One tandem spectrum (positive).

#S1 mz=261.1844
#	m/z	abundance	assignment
1	55.054	999	C4H7+
2	111.044	824	C6H7O2+
3	115.075	548	C6H11O2+
4	161.081	533
5	129.055	464
6	83.085	458	C6H11+
7	143.070	369
8	83.049	338	C5H7O+
9	101.060	214	C5H9O2+
10	73.065	207	C4H9O+
11	147.065	172
12	211.133	131
13	261.186	129	precursor
14	97.065	118	C6H9O+
15	229.143	90
16	131.085	72	C10H11+
17	145.101	66	C11H13+
18	101.096	48	C6H13O+
-> Ion C17H25O2+, likely [M+H]+ of C17H24O2; structure open. Elutes at 5.5 min.

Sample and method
Organism or sample type: Mus musculus
Acquired on: Q Exactive
Study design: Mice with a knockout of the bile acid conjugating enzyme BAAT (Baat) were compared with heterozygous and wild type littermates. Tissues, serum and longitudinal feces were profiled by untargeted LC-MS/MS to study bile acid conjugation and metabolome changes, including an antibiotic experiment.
Extract: 70% methanol
Material: duodenum
Genotype: wild type
Project: BAAT knockout mouse metabolome
Accession: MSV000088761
